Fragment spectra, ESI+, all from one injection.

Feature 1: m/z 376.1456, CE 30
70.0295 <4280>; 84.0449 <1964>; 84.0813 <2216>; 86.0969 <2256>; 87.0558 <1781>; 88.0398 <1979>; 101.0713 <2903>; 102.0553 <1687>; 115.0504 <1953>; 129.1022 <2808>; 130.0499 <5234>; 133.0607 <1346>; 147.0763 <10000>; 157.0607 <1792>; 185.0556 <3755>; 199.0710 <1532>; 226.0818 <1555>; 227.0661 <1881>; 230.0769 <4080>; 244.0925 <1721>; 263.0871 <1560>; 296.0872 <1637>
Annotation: Tentatively Asp-Asn-Gln, NC(=O)CCC(NC(=O)C(CC(N)=O)NC(=O)C(N)CC(=O)O)C(=O)O or a related isomer (C13H21N5O8, [M+H]+). Estimated probability 0.52. tR 639 s.
Possible structures for C13H21N5O8 [M+H]+ (probability): Asp-Asn-Gln, NC(=O)CCC(NC(=O)C(CC(N)=O)NC(=O)C(N)CC(=O)O)C(=O)O, p=0.32; none of these, p=0.68
Assigned peaks: 296.0872 = C12H14N3O6+ (CH8N2O2 lost); 263.0871 = C9H15N2O7+; 244.0925 = C9H14N3O5+; 230.0769 = C8H12N3O5+; 227.0661 = C9H11N2O5+; 226.0818 = C9H12N3O4+; 199.0710 = C8H11N2O4+; 185.0556 = C7H9N2O4+; 157.0607 = C6H9N2O3+; 147.0763 = C5H11N2O3+; 133.0607 = C4H9N2O3+; 130.0499 = C5H8NO3+; 129.1022 = C6H13N2O+; 115.0504 = C4H7N2O2+; 102.0553 = C4H8NO2+; 101.0713 = C4H9N2O+; 88.0398 = C3H6NO2+; 87.0558 = C3H7N2O+; 86.0969 = C5H12N+; 84.0813 = C5H10N+; 84.0449 = C4H6NO+; 70.0295 = C3H4NO+

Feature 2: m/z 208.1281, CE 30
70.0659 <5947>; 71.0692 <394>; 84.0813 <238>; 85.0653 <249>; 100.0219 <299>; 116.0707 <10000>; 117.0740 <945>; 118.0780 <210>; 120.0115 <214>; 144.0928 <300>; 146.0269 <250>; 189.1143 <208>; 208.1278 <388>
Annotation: Best ion formula, uncertain: C7H18N3O4+. Another ion of the same compound would help confirm this. Estimated probability 0.55. tR 628 s.
Assigned peaks: 116.0707 = C5H10NO2+ (C2H8N2O2 lost); 70.0659 = C4H8N+

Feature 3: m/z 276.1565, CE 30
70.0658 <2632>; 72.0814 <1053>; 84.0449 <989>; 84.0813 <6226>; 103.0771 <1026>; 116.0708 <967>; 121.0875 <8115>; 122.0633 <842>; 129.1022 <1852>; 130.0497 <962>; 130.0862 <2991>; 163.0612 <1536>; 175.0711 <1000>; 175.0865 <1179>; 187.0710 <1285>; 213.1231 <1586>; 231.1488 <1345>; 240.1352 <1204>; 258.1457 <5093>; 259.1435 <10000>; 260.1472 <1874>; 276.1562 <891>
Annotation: Likely formula C11H21N3O5 ([M+H]+, ion C11H22N3O5+). Likely class: Carboxylic acids and derivatives. Estimated probability 0.90. tR 637 s.
Possible structures for C11H21N3O5 [M+H]+ (probability): gamma-Glutamyllysine, NCCCCC(NC(=O)CCC(N)C(=O)O)C(=O)O, p=0.18; lysylglutamic acid, NCCCCC(N)C(=O)NC(CCC(=O)O)C(=O)O, p=0.10; none of these, p=0.72
Assigned peaks: 258.1457 = C11H20N3O4+ (H2O lost); 240.1352 = C11H18N3O3+ (2 H2O lost); 213.1231 = C10H17N2O3+ (CH5NO2 lost); 187.0710 = C7H11N2O4+ (C4H11NO lost); 175.0865 = C10H11N2O+; 175.0711 = C6H11N2O4+; 163.0612 = C6H11O5+; 130.0862 = C6H12NO2+; 130.0497 = C5H8NO3+; 129.1022 = C6H13N2O+; 116.0708 = C5H10NO2+; 84.0813 = C5H10N+; 84.0449 = C4H6NO+; 72.0814 = C4H10N+; 70.0658 = C4H8N+

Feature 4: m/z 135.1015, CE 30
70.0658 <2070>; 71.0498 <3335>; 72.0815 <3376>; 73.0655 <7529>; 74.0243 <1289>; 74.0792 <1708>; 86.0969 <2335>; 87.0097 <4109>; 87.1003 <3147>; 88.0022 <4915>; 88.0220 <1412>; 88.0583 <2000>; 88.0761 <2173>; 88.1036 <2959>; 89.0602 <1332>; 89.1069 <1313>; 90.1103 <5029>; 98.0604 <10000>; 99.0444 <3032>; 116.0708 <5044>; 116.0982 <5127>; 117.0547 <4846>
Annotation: Neutral losses: C2H6O to 89.0602. Low-mass fragments fit 89.0602 C4H9O2+, 88.0761 C4H10NO+, 86.0969 C5H12N+, 73.0655 C4H9O+, 72.0815 C4H10N+, 70.0658 C4H8N+. Possible markers: 86.0969 (leucine or isoleucine immonium), 70.0658 (proline immonium). tR 636 s.

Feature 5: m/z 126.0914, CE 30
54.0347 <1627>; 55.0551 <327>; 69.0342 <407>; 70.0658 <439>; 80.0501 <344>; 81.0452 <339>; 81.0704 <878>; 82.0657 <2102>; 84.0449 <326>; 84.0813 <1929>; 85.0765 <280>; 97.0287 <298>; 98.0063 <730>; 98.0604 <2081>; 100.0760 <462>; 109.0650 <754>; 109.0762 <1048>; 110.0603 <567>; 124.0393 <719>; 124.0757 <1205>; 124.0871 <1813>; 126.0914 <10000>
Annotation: Likely formula C7H11NO ([M+H]+, ion C7H12NO+). Estimated probability 0.79. tR 636 s.
Assigned peaks: 126.0914 = precursor; 110.0603 = C6H8NO+ (CH4 lost); 109.0650 = C7H9O+ (NH3 lost); 100.0760 = C5H10NO+ (C2H2 lost); 98.0604 = C5H8NO+ (C2H4 lost); 84.0813 = C5H10N+ (C2H2O lost); 84.0449 = C4H6NO+ (C3H6 lost); 82.0657 = C5H8N+ (C2H4O lost); 81.0704 = C6H9+ (CH3NO lost); 80.0501 = C5H6N+ (C2H6O lost); 70.0658 = C4H8N+ (C3H4O lost); 69.0342 = C4H5O+ (C3H7N lost); 55.0551 = C4H7+ (C3H5NO lost); 54.0347 = C3H4N+ (C4H8O lost)

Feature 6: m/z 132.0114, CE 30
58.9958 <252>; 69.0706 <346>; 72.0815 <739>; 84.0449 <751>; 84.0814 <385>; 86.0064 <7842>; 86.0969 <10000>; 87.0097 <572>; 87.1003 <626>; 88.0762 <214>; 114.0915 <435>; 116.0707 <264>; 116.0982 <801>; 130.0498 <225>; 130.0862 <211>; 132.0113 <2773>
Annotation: Best ion formula, uncertain: C4H6NO2S+. The call may need more than this one scan. The spectrum may be mixed. tR 629 s.

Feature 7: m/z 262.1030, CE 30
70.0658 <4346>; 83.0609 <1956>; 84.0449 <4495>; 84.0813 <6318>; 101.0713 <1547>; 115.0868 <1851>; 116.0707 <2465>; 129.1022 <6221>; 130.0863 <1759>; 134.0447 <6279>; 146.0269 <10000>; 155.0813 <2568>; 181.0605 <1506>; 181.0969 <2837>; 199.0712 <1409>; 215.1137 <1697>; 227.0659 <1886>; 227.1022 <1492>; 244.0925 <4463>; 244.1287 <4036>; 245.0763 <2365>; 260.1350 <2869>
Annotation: Ion formula C9H16N3O6+; adduct and structure open. Likely class: Carboxylic acids and derivatives. Estimated probability 0.99. tR 632 s.
Assigned peaks: 245.0763 = C9H13N2O6+ (NH3 lost); 244.0925 = C9H14N3O5+ (H2O lost); 227.0659 = C9H11N2O5+ (H2O + NH3 lost); 199.0712 = C8H11N2O4+ (CH5NO2 lost); 181.0605 = C8H9N2O3+ (CH7NO3 lost); 155.0813 = C7H11N2O2+; 134.0447 = C4H8NO4+; 130.0863 = C6H12NO2+; 129.1022 = C6H13N2O+; 116.0707 = C5H10NO2+; 115.0868 = C5H11N2O+; 101.0713 = C4H9N2O+; 84.0813 = C5H10N+; 84.0449 = C4H6NO+; 83.0609 = C4H7N2+; 70.0658 = C4H8N+

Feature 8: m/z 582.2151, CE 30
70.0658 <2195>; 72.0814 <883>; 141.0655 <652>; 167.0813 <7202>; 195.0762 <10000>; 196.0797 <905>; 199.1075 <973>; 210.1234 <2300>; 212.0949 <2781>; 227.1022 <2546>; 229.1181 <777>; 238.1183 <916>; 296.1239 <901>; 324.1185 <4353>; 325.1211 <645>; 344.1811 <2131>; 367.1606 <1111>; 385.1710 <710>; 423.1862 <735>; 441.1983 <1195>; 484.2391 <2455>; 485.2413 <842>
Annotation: Likely formula C21H36N5O12P ([M+H]+, ion C21H37N5O12P+). Estimated probability 0.89. tR 638 s.
Assigned peaks: 484.2391 = C21H34N5O8+ (H3PO4 lost); 441.1983 = C19H29N4O8+; 344.1811 = C15H26N3O6+; 324.1185 = C14H18N3O6+; 296.1239 = C13H18N3O5+; 238.1183 = C11H16N3O3+; 229.1181 = C10H17N2O4+; 227.1022 = C10H15N2O4+; 210.1234 = C10H16N3O2+; 199.1075 = C9H15N2O3+; 195.0762 = C9H11N2O3+; 167.0813 = C8H11N2O2+; 141.0655 = C6H9N2O2+; 72.0814 = C4H10N+; 70.0658 = C4H8N+

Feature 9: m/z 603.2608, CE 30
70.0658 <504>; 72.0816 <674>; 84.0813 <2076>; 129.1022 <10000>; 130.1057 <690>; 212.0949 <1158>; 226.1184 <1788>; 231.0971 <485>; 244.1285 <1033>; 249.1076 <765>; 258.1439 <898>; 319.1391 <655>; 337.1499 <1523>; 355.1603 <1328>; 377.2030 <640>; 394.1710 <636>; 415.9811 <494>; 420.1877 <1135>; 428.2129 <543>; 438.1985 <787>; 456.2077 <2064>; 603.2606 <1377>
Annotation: Low-mass fragments fit 129.1022 C6H13N2O+, 84.0813 C5H10N+, 70.0658 C4H8N+. Possible markers: 84.0813 (lysine or pipecolate immonium). tR 630 s.

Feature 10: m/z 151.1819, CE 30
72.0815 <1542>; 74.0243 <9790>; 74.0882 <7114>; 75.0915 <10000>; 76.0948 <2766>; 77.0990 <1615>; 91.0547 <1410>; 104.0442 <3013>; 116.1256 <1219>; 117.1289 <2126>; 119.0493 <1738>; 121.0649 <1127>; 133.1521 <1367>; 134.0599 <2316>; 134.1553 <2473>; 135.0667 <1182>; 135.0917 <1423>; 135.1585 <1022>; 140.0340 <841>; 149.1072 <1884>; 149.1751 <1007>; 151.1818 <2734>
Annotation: No annotation. The spectrum may be mixed. tR 628 s.

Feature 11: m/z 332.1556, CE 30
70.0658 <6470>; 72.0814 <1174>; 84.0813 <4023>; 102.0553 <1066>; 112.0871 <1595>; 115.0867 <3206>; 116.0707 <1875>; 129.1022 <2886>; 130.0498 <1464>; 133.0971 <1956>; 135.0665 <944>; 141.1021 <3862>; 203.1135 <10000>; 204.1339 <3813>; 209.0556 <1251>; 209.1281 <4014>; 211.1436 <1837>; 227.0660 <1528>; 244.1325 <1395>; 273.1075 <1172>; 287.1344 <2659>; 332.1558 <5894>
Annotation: Best ion formula, uncertain: C12H22N5O6+. The call may need more than this one scan. Estimated probability 0.74. tR 637 s.
Assigned peaks: 332.1558 = precursor; 287.1344 = C11H19N4O5+ (CH3NO lost); 227.0660 = C9H11N2O5+; 211.1436 = C11H19N2O2+; 209.1281 = C11H17N2O2+; 209.0556 = C9H9N2O4+; 204.1339 = C8H18N3O3+; 203.1135 = C7H15N4O3+; 141.1021 = C7H13N2O+; 135.0665 = C6H7N4+; 133.0971 = C5H13N2O2+; 130.0498 = C5H8NO3+; 129.1022 = C6H13N2O+; 116.0707 = C5H10NO2+; 115.0867 = C5H11N2O+; 112.0871 = C5H10N3+; 102.0553 = C4H8NO2+; 84.0813 = C5H10N+; 72.0814 = C4H10N+; 70.0658 = C4H8N+

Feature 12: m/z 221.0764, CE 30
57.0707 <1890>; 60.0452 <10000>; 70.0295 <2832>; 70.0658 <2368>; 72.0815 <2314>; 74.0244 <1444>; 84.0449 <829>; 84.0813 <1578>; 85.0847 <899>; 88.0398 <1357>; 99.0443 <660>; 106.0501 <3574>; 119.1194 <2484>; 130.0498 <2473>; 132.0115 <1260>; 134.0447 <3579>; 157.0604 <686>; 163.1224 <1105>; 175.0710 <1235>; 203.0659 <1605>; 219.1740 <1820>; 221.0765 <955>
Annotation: Tentatively H-ser-asp-oh, NC(CO)C(=O)NC(CC(=O)O)C(=O)O or a related isomer (C7H12N2O6, [M+H]+). Likely class: Carboxylic acids and derivatives. Estimated probability 0.50. tR 636 s.
Possible structures for C7H12N2O6 [M+H]+ (probability): H-ser-asp-oh, NC(CO)C(=O)NC(CC(=O)O)C(=O)O, p=0.26; none of these, p=0.74
Assigned peaks: 221.0765 = precursor; 203.0659 = C7H11N2O5+ (H2O lost); 175.0710 = C6H11N2O4+ (CH2O2 lost); 157.0604 = C6H9N2O3+ (CH2O2 + H2O lost); 134.0447 = C4H8NO4+ (C3H5NO2 lost); 130.0498 = C5H8NO3+ (C2H5NO3 lost); 106.0501 = C3H8NO3+; 99.0443 = C5H7O2+; 88.0398 = C3H6NO2+; 84.0813 = C5H10N+; 84.0449 = C4H6NO+; 74.0244 = C2H4NO2+; 72.0815 = C4H10N+; 70.0658 = C4H8N+; 70.0295 = C3H4NO+; 60.0452 = C2H6NO+; 57.0707 = C4H9+

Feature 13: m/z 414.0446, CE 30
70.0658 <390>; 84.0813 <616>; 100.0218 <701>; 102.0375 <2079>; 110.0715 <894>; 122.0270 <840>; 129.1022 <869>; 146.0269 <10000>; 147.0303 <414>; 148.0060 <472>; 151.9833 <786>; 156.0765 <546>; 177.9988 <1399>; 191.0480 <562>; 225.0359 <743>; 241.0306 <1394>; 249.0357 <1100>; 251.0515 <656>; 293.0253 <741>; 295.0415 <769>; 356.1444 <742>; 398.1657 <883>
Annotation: Ranked ion formulas (unconfirmed): C11H16N3O12S+ 0.21; C14H17N5O4PS2+ 0.11. Low-mass fragments fit 156.0765 C6H10N3O2+, 129.1022 C6H13N2O+, 110.0715 C5H8N3+, 84.0813 C5H10N+. tR 635 s.

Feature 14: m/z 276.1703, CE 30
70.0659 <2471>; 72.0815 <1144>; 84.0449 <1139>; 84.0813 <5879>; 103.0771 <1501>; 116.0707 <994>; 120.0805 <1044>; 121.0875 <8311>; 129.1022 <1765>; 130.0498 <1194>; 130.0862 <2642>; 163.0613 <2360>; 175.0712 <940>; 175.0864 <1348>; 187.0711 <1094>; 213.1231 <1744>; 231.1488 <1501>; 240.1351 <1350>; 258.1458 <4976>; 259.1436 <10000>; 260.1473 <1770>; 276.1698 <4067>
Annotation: Neutral losses: NH3 to 259.1436. Low-mass fragments fit 130.0862 C6H12NO2+, 129.1022 C6H13N2O+, 120.0805 C8H10N+, 116.0707 C5H10NO2+, 84.0813 C5H10N+, 84.0449 C4H6NO+, 72.0815 C4H10N+, 70.0659 C4H8N+. Possible markers: 84.0813 (lysine or pipecolate immonium), 70.0659 (proline immonium). The spectrum may be mixed. tR 639 s.

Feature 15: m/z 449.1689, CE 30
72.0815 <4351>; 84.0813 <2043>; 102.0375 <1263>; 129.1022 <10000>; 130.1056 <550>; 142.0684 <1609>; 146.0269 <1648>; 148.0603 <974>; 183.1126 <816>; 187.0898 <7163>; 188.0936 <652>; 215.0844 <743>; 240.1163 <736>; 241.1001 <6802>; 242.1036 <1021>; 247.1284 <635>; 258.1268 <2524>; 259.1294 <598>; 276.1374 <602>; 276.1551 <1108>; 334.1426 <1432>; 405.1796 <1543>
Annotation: Ranked ion formulas (unconfirmed): C17H29N4O8S+ 0.11. Neutral losses: CO2 to 405.1796. Low-mass fragments fit 129.1022 C6H13N2O+, 84.0813 C5H10N+, 72.0815 C4H10N+. Possible markers: 84.0813 (lysine or pipecolate immonium). tR 630 s.

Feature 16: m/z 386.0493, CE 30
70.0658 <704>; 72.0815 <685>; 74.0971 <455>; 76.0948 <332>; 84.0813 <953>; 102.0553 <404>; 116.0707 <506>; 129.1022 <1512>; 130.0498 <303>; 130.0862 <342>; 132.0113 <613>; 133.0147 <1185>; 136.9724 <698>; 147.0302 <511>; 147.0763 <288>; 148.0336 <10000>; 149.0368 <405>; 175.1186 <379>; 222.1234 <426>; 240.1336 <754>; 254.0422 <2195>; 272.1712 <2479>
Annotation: Low-mass fragments fit 129.1022 C6H13N2O+, 116.0707 C5H10NO2+, 84.0813 C5H10N+, 72.0815 C4H10N+, 70.0658 C4H8N+. tR 640 s.

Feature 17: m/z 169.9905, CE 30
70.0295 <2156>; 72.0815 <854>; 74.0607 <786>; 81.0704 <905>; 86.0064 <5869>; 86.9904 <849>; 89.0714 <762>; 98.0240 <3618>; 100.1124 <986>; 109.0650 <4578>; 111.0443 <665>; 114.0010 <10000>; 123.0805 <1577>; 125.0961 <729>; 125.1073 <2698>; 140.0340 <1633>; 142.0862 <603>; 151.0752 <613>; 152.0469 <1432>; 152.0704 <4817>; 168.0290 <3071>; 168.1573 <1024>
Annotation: Best ion formula, uncertain: C6H4NO3S+. Estimated probability 0.79. tR 630 s.
Assigned peaks: 114.0010 = C4H4NOS+ (C2O2 lost); 98.0240 = C4H4NO2+ (C2OS lost); 86.9904 = C3H3OS+ (C3HNO2 lost); 86.0064 = C3H4NS+ (C3O3 lost); 70.0295 = C3H4NO+ (C3O2S lost)

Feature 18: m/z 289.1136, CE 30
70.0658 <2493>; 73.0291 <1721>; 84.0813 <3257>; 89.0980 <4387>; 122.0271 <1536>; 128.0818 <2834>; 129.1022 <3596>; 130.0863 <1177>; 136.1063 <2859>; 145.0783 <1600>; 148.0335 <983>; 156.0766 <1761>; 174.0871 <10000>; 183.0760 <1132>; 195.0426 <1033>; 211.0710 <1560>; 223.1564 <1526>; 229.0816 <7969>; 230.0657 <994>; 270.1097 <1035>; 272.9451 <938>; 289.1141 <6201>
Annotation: Low-mass fragments fit 174.0871 C6H12N3O3+, 156.0766 C6H10N3O2+, 130.0863 C6H12NO2+, 129.1022 C6H13N2O+, 128.0818 C5H10N3O+, 84.0813 C5H10N+, 73.0291 C3H5O2+, 70.0658 C4H8N+. Possible markers: 84.0813 (lysine or pipecolate immonium), 70.0658 (proline immonium). tR 629 s.

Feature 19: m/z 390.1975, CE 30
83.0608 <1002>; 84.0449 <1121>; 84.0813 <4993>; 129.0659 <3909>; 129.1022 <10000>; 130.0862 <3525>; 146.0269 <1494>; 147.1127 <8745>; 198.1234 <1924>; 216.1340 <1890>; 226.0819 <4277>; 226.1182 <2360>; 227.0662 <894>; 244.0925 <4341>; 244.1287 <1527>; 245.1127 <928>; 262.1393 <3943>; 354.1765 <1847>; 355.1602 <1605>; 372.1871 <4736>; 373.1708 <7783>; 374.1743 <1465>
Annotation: Tentatively Gln-Asp-Lys, NCCCCC(NC(=O)C(CC(=O)O)NC(=O)C(N)CCC(N)=O)C(=O)O or a related isomer (C15H27N5O7, [M+H]+). Estimated probability 0.52. tR 638 s.
Possible structures for C15H27N5O7 [M+H]+ (probability): Gln-Asp-Lys, NCCCCC(NC(=O)C(CC(=O)O)NC(=O)C(N)CCC(N)=O)C(=O)O, p=0.26; none of these, p=0.74
Assigned peaks: 373.1708 = C15H25N4O7+ (NH3 lost); 372.1871 = C15H26N5O6+ (H2O lost); 354.1765 = C15H24N5O5+ (2 H2O lost); 262.1393 = C10H20N3O5+; 245.1127 = C10H17N2O5+; 244.1287 = C10H18N3O4+; 244.0925 = C9H14N3O5+; 227.0662 = C9H11N2O5+; 226.1182 = C10H16N3O3+; 226.0819 = C9H12N3O4+; 216.1340 = C9H18N3O3+; 198.1234 = C9H16N3O2+; 147.1127 = C6H15N2O2+; 130.0862 = C6H12NO2+; 129.1022 = C6H13N2O+; 129.0659 = C5H9N2O2+; 84.0813 = C5H10N+; 84.0449 = C4H6NO+; 83.0608 = C4H7N2+

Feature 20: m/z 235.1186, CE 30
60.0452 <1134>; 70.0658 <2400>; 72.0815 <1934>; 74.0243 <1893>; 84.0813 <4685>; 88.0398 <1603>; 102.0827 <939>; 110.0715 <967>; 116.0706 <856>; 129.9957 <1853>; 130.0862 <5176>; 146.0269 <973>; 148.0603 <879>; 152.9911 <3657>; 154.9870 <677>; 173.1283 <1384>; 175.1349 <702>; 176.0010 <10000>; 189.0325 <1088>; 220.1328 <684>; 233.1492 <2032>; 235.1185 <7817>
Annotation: Best ion formula, uncertain: C11H15N4O2+. The call may need more than this one scan. tR 634 s.

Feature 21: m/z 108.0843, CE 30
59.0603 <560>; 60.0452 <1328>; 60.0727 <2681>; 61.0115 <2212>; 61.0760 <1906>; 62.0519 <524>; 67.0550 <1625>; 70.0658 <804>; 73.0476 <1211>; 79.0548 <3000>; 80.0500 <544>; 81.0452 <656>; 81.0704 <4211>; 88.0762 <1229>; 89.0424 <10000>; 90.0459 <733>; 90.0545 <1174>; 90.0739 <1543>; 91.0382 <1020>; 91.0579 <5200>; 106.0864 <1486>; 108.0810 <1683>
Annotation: Neutral losses: NH3 to 91.0579, H2O to 90.0739, H2O + NH3 to 73.0476. Low-mass fragments fit 88.0762 C4H10NO+. tR 635 s.

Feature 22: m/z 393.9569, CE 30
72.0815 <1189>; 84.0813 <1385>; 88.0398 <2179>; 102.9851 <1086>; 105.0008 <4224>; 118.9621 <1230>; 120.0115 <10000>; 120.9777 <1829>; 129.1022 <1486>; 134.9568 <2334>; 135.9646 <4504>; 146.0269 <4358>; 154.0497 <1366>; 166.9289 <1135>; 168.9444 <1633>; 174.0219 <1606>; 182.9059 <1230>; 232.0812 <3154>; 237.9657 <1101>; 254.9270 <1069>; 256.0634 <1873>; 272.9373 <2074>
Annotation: Low-mass fragments fit 154.0497 C7H8NO3+, 129.1022 C6H13N2O+, 88.0398 C3H6NO2+, 84.0813 C5H10N+, 72.0815 C4H10N+. tR 630 s.

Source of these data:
Organism: Mus musculus gut microbiota
Instrument: Thermo Q Exactive Orbitrap
Dose: 4 g/L
Method: HILIC positive mode
Treatment: 13C-inulin
Time: 24 h
Material: culture medium of fecal microbiota
This injection: matrix: Media
Dataset: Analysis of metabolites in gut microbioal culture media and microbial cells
